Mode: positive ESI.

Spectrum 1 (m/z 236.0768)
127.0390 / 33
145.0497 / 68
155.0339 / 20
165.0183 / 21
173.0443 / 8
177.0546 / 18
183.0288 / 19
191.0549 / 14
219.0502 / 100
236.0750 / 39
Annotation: C8H14NO7+; most likely C8H10O7 as [M+NH4]+. No structure assigned. Retention 132 s.
Peaks:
127.0390 = C6H7O3+
145.0497 = C6H9O4+ loss of C2H5NO3
155.0339 = C7H7O4+ loss of CH7NO3
165.0183 = C8H5O4+ loss of H9NO3
173.0443 = C7H9O5+ loss of CH5NO2
183.0288 = C8H7O5+ loss of 2 H2O + NH3
191.0549 = C7H11O6+ loss of CH3NO
219.0502 = C8H11O7+ loss of NH3
236.0750 = C8H14NO7+ precursor

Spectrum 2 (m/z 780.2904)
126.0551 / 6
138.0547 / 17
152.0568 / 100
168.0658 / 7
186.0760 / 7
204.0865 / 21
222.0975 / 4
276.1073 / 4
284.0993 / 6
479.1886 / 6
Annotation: Fragments with one fitting formula: 168.0658 C8H10NO3+, 138.0547 C7H8NO2+, 126.0551 C6H8NO2+. No confident formula. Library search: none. Retention 133 s.

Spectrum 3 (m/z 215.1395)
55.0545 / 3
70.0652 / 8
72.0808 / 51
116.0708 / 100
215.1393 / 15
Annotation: [M+H]+ of C10H18N2O3; probably Valylproline, CC(C)C(N)C(=O)N1CCCC1C(=O)O or a near isomer. Class: Carboxylic acids and derivatives. Retention 139 s.
Possible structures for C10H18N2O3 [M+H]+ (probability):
Valylproline, CC(C)C(N)C(=O)N1CCCC1C(=O)O (0.77)
none of these (0.23)
Peaks:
70.0652 = C4H8N+
72.0808 = C4H10N+
116.0708 = C5H10NO2+ loss of C5H9NO
215.1393 = C10H19N2O3+ precursor

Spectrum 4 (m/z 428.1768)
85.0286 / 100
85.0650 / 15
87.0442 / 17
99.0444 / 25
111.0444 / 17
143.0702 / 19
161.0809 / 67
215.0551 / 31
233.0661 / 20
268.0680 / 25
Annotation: Tentative composition C16H30NO12+. Retention 146 s.
Peaks:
85.0286 = C4H5O2+
85.0650 = C5H9O+
87.0442 = C4H7O2+
99.0444 = C5H7O2+
111.0444 = C6H7O2+
143.0702 = C7H11O3+
161.0809 = C7H13O4+
215.0551 = C9H11O6+
233.0661 = C9H13O7+

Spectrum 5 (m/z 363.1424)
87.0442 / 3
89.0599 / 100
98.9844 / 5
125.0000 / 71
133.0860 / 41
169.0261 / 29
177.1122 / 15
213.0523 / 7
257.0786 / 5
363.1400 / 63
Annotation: [M+H]+ of C12H27O10P; a weak lead is hexaethylene glycol monophosphate, O=P(O)(O)OCCOCCOCCOCCOCCOCCO or something close to it. Class: Organic phosphoric acids and derivatives. Retention 158 s.
Possible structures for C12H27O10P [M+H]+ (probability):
hexaethylene glycol monophosphate, O=P(O)(O)OCCOCCOCCOCCOCCOCCO (0.38)
bis[2-[2-(2-hydroxyethoxy)ethoxy]ethyl] hydrogen phosphate, O=P(O)(OCCOCCOCCO)OCCOCCOCCO (0.11)
none of these (0.51)
Peaks:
89.0599 = C4H9O2+
98.9844 = H4O4P+
125.0000 = C2H6O4P+
133.0860 = C6H13O3+
169.0261 = C4H10O5P+
177.1122 = C8H17O4+
213.0523 = C6H14O6P+
257.0786 = C8H18O7P+
363.1400 = C12H28O10P+ precursor

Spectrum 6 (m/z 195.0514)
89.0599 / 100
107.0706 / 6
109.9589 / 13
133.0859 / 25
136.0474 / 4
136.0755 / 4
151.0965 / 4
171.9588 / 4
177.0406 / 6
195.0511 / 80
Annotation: Fragments with one fitting formula: 107.0706 C4H11O3+, 89.0599 C4H9O2+. Commonly read as 89.0599 (polyethylene glycol unit), though other structures fit. Candidate ion formulas, none certain: C7H15O2S2+ 0.18. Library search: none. Retention 161 s.

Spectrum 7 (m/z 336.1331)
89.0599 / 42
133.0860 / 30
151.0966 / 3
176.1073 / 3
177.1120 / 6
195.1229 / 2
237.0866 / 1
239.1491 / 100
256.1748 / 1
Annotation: [M+NH4]+ of C10H22O9S; best candidate, uncertain: O=S(=O)(O)OCCOCCOCCOCCOCCO. Retention 161 s.
Possible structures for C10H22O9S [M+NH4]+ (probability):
O=S(=O)(O)OCCOCCOCCOCCOCCO (0.69)
none of these (0.31)
Peaks:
89.0599 = C4H9O2+
133.0860 = C6H13O3+
177.1120 = C8H17O4+
239.1491 = C10H23O6+ loss of H3NO3S

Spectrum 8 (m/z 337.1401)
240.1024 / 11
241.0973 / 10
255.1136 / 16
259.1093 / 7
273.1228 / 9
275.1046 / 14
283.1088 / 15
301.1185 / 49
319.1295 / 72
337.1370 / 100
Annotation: Precursor loses H2O to 319.1295, 2 H2O to 301.1185, 3 H2O to 283.1088, CH2O2 + H2O to 273.1228. No confident formula. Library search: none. Retention 166 s.

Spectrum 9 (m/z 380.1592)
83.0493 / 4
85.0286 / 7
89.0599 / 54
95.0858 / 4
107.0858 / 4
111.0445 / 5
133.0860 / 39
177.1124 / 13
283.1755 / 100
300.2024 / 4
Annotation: [M+NH4]+ of C12H26O10S; best candidate, uncertain: O=S(=O)(O)OCCOCCOCCOCCOCCOCCO. Class: Organic sulfuric acids and derivatives. Retention 173 s.
Possible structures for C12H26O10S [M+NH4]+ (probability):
O=S(=O)(O)OCCOCCOCCOCCOCCOCCO (0.60)
none of these (0.40)
Peaks:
85.0286 = C4H5O2+
89.0599 = C4H9O2+
111.0445 = C6H7O2+
133.0860 = C6H13O3+
177.1124 = C8H17O4+
283.1755 = C12H27O7+ loss of H3NO3S

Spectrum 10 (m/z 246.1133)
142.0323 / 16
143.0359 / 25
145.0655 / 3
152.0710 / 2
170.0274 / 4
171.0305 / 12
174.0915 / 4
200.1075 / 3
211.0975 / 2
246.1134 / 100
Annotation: Tentative composition C14H16NO3+. Retention 174 s.
Peaks:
143.0359 = C9H5NO+•
145.0655 = C10H9O+
152.0710 = C8H10NO2+ loss of C6H6O
174.0915 = C11H12NO+ loss of C3H4O2
200.1075 = C13H14NO+ loss of CH2O2
246.1134 = C14H16NO3+ precursor

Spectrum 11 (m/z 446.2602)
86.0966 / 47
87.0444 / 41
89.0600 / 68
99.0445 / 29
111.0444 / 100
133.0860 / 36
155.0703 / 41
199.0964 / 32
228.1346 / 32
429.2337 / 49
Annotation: Precursor loses NH3 to 429.2337. Fragments with one fitting formula: 155.0703 C8H11O3+, 133.0860 C6H13O3+, 111.0444 C6H7O2+, 99.0445 C5H7O2+, 89.0600 C4H9O2+, 87.0444 C4H7O2+, 86.0966 C5H12N+. Commonly read as 133.0860 (polyethylene glycol unit), 89.0600 (polyethylene glycol unit), 86.0966 (leucine or isoleucine immonium), though other structures fit. No confident formula. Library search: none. Retention 175 s.

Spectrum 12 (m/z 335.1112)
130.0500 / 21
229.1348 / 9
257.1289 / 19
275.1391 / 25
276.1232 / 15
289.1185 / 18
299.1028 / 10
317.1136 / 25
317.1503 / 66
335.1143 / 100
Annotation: Fragments with one fitting formula: 130.0500 C5H8NO3+. No confident formula. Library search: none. Retention 179 s.

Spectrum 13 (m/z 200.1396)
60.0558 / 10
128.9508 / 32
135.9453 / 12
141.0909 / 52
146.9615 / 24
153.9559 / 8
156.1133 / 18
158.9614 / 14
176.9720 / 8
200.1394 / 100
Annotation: Tentative composition C9H18N3O2+. Another ion of the same compound would help confirm this. Retention 180 s.

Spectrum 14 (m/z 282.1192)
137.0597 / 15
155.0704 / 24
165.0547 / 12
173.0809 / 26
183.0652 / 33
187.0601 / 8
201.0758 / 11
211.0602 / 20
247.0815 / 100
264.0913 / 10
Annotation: Tentative composition C10H20NO8+. Retention 189 s.
Peaks:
137.0597 = C8H9O2+
155.0704 = C8H11O3+
165.0547 = C9H9O3+
173.0809 = C8H13O4+
183.0652 = C9H11O4+ loss of CH9NO4
187.0601 = C8H11O5+ loss of C2H9NO3
201.0758 = C9H13O5+ loss of CH7NO3
211.0602 = C10H11O5+ loss of H9NO3
247.0815 = C10H15O7+ loss of H2O + NH3

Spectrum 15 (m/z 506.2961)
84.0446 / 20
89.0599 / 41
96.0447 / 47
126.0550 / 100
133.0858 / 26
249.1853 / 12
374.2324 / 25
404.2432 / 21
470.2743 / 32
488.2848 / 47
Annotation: Precursor loses H2O to 488.2848, 2 H2O to 470.2743. Candidate ion formulas, none certain: C24H44NO10+ 0.76. Assuming C24H44NO10+: main product ions: 488.2848 C24H42NO9+, 470.2743 C24H40NO8+, 404.2432 C23H34NO5+, 374.2324 C22H32NO4+, 249.1853 C16H25O2+, 133.0858 C6H13O3+, 126.0550 C6H8NO2+, 96.0447 C5H6NO+, 89.0599 C4H9O2+, 84.0446 C4H6NO+. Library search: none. Retention 192 s.

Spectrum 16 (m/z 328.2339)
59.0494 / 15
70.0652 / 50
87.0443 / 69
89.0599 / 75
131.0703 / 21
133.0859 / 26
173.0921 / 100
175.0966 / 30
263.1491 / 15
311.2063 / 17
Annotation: The ion is C14H34NO7+. This scan alone may not settle the call. Retention 203 s.
Peaks:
59.0494 = C3H7O+
87.0443 = C4H7O2+
89.0599 = C4H9O2+
131.0703 = C6H11O3+
133.0859 = C6H13O3+
311.2063 = C14H31O7+ loss of NH3

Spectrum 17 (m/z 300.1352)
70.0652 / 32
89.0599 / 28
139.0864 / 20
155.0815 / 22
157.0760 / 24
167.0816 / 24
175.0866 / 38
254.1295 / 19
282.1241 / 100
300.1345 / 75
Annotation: [M+H]+ of C16H17N3O3; a weak lead is O=C1C2CC3(O)c4ccccc4NC3N2C(=O)C2CCCN12 or something close to it. Class: Indoles and derivatives. Retention 205 s.
Possible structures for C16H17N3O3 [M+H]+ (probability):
O=C1C2CC3(O)c4ccccc4NC3N2C(=O)C2CCCN12 (0.51)
none of these (0.49)
Peaks:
70.0652 = C4H8N+
139.0864 = C7H11N2O+
155.0815 = C7H11N2O2+
157.0760 = C10H9N2+
167.0816 = C8H11N2O2+
175.0866 = C10H11N2O+
254.1295 = C15H16N3O+ loss of CH2O2
282.1241 = C16H16N3O2+ loss of H2O
300.1345 = C16H18N3O3+ precursor

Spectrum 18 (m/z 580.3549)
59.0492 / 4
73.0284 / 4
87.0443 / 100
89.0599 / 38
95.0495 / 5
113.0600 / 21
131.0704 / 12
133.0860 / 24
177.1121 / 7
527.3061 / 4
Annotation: Tentative composition C24H54NO14+. Class: Organooxygen compounds. Retention 206 s.
Possible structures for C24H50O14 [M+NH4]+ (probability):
OCCOCCOCCOCCOCCOCCOCCOCCOCCOCCOCCOCCOO (0.20)
OCCOCCOCCOCCOCCOCCOOCCOCCOCCOCCOCCOCCO (0.04)
none of these (0.76)
Peaks:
59.0492 = C3H7O+
73.0284 = C3H5O2+
87.0443 = C4H7O2+
89.0599 = C4H9O2+
95.0495 = C6H7O+
113.0600 = C6H9O2+
131.0704 = C6H11O3+
133.0860 = C6H13O3+
177.1121 = C8H17O4+

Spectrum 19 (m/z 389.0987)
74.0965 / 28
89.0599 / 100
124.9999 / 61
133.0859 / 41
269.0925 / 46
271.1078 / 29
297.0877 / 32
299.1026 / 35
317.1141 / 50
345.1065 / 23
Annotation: Fragments with one fitting formula: 133.0859 C6H13O3+, 89.0599 C4H9O2+, 74.0965 C4H12N+. Commonly read as 133.0859 (polyethylene glycol unit), 89.0599 (polyethylene glycol unit), though other structures fit. No confident formula. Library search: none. Retention 216 s.

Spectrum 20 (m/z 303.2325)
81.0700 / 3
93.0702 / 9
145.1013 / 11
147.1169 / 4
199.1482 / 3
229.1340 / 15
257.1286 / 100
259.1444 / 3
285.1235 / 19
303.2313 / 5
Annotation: The ion is C20H31O2+. Some main peaks are unassigned, so the spectrum may be mixed. Retention 244 s.

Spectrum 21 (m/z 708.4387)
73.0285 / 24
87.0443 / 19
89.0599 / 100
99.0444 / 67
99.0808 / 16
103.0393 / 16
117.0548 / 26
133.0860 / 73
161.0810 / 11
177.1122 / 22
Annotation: C31H66NO16+; most likely C31H62O16 as [M+NH4]+. No structure assigned. Retention 261 s.
Peaks:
73.0285 = C3H5O2+
87.0443 = C4H7O2+
89.0599 = C4H9O2+
99.0444 = C5H7O2+
99.0808 = C6H11O+
103.0393 = C4H7O3+
117.0548 = C5H9O3+
133.0860 = C6H13O3+
161.0810 = C7H13O4+
177.1122 = C8H17O4+

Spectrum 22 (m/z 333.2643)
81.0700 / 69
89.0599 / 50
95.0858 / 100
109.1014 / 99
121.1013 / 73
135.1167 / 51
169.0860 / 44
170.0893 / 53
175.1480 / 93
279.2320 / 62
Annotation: Tentative composition C18H37O5+. This scan alone may not settle the call. Retention 263 s.
Possible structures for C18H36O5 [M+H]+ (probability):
Isophloionolic acid, O=C(O)CCCCCCCC(O)C(O)CCCCCCCCO (0.11)
none of these (0.89)
Peaks:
81.0700 = C6H9+
95.0858 = C7H11+
109.1014 = C8H13+
121.1013 = C9H13+
135.1167 = C10H15+
169.0860 = C9H13O3+
175.1480 = C13H19+
279.2320 = C18H31O2+ loss of 3 H2O

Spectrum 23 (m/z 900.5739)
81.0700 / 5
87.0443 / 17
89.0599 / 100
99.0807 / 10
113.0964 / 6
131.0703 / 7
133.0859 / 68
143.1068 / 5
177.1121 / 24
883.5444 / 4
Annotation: Tentative composition C40H86NO20+. Retention 263 s.
Peaks:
81.0700 = C6H9+
87.0443 = C4H7O2+
89.0599 = C4H9O2+
99.0807 = C6H11O+
113.0964 = C7H13O+
131.0703 = C6H11O3+
133.0859 = C6H13O3+
143.1068 = C8H15O2+
177.1121 = C8H17O4+

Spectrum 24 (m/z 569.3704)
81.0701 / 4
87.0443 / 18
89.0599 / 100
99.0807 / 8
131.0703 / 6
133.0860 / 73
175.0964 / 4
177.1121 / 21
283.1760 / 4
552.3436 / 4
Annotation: Candidate ion formulas, none certain: C31H53O9+ 0.60. Assuming C31H53O9+: assigned ions: 283.1760 C12H27O7+, 175.0964 C8H15O4+, 131.0703 C6H11O3+, 99.0807 C6H11O+, 87.0443 C4H7O2+. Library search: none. Retention 273 s.

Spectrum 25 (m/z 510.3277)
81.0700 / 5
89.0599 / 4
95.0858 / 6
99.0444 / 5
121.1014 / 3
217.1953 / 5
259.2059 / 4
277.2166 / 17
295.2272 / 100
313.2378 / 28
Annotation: Fragments with one fitting formula: 99.0444 C5H7O2+, 95.0858 C7H11+. Candidate ion formulas, none certain: C28H48NO5S+ 0.12. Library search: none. Retention 281 s.

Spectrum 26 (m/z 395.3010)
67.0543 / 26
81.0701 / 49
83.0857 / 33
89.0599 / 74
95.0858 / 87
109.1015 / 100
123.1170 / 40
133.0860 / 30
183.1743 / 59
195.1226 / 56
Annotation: Candidate ion formulas, none certain: C20H43O7+ 0.74. Top candidate: [M+H]+ of C20H42O7. Assuming C20H43O7+: peaks explained: 195.1226 C8H19O5+, 183.1743 C12H23O+, 133.0860 C6H13O3+, 123.1170 C9H15+, 109.1015 C8H13+, 95.0858 C7H11+, 89.0599 C4H9O2+, 83.0857 C6H11+, 81.0701 C6H9+, 67.0543 C5H7+. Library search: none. Retention 282 s.

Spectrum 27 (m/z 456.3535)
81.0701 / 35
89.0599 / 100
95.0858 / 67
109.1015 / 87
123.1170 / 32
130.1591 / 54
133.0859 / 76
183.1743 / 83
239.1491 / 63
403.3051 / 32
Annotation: Tentative composition C22H50NO8+. This spectrum alone may not be enough to confirm it. Retention 285 s.
Peaks:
81.0701 = C6H9+
89.0599 = C4H9O2+
95.0858 = C7H11+
109.1015 = C8H13+
123.1170 = C9H15+
133.0859 = C6H13O3+
183.1743 = C12H23O+
239.1491 = C10H23O6+
403.3051 = C22H43O6+ loss of 2 H2O + NH3

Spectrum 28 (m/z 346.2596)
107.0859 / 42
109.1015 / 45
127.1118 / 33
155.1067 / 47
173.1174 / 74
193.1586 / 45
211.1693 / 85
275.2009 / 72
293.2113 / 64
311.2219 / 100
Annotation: Tentative composition C18H36NO5+. Retention 298 s.
Peaks:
107.0859 = C8H11+
109.1015 = C8H13+
127.1118 = C8H15O+
155.1067 = C9H15O2+
173.1174 = C9H17O3+
211.1693 = C13H23O2+
275.2009 = C18H27O2+ loss of H9NO3
293.2113 = C18H29O3+ loss of 2 H2O + NH3
311.2219 = C18H31O4+ loss of H2O + NH3

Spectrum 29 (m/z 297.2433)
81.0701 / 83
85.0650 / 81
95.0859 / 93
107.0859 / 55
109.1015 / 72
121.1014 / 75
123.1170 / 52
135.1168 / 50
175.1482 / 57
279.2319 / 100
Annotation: Tentatively the lipid FA 18:2;O (C18H32O3, [M+H]+). Retention 300 s.
Peaks:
81.0701 = C6H9+
85.0650 = C5H9O+
95.0859 = C7H11+
107.0859 = C8H11+
109.1015 = C8H13+
121.1014 = C9H13+
123.1170 = C9H15+
135.1168 = C10H15+
279.2319 = C18H31O2+ loss of H2O

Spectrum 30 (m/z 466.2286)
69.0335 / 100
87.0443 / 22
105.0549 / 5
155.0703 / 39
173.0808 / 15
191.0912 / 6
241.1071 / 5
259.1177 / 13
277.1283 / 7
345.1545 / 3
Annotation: [M+NH4]+ of C20H32O11; best candidate, uncertain: CC(O)CC(=O)OC(C)CC(=O)OC(C)CC(=O)OC(C)CC(=O)OC(C)CC(=O)O. Class: Carboxylic acids and derivatives. Retention 309 s.
Possible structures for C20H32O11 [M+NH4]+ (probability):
CC(O)CC(=O)OC(C)CC(=O)OC(C)CC(=O)OC(C)CC(=O)OC(C)CC(=O)O (0.68)
none of these (0.32)
Peaks:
69.0335 = C4H5O+
87.0443 = C4H7O2+
105.0549 = C4H9O3+
155.0703 = C8H11O3+
173.0808 = C8H13O4+
191.0912 = C8H15O5+
241.1071 = C12H17O5+
259.1177 = C12H19O6+
277.1283 = C12H21O7+

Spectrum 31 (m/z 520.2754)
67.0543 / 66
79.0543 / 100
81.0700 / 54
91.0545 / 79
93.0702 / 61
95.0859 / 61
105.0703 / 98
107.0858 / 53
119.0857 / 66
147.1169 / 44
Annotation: Candidate ion formulas, none certain: C24H42NO11+ 0.59. Assuming C24H42NO11+: peaks explained: 147.1169 C11H15+, 119.0857 C9H11+, 107.0858 C8H11+, 105.0703 C8H9+, 95.0859 C7H11+, 93.0702 C7H9+, 91.0545 C7H7+, 81.0700 C6H9+, 79.0543 C6H7+, 67.0543 C5H7+. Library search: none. Retention 313 s.

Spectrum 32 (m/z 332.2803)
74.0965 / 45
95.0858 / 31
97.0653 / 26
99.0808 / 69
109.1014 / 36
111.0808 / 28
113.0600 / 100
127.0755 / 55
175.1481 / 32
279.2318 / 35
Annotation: Tentative composition C18H38NO4+. Retention 319 s.
Peaks:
95.0858 = C7H11+
97.0653 = C6H9O+
99.0808 = C6H11O+
109.1014 = C8H13+
111.0808 = C7H11O+
113.0600 = C6H9O2+
127.0755 = C7H11O2+
175.1481 = C13H19+
279.2318 = C18H31O2+ loss of 2 H2O + NH3

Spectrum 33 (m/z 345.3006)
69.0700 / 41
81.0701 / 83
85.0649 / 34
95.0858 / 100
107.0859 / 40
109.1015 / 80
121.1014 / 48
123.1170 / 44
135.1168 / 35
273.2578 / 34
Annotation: C20H41O4+; most likely C20H40O4 as [M+H]+. No structure assigned. Retention 319 s.
Peaks:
69.0700 = C5H9+
81.0701 = C6H9+
85.0649 = C5H9O+
95.0858 = C7H11+
107.0859 = C8H11+
109.1015 = C8H13+
121.1014 = C9H13+
123.1170 = C9H15+
135.1168 = C10H15+
273.2578 = C20H33+ loss of H8O4

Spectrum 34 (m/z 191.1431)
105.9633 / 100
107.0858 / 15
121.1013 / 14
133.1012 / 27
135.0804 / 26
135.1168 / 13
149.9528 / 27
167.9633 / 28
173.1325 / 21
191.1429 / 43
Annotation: The ion is C13H19O+. Retention 320 s.

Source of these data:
Species named by the depositors: Cyanobacteria
MS platform: Q Exactive
Preparation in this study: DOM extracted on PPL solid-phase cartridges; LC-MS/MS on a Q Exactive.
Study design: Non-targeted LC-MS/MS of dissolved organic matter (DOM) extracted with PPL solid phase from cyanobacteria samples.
Extract: PPL solid phase extraction
Material: dissolved organic matter PPL extract
Dataset: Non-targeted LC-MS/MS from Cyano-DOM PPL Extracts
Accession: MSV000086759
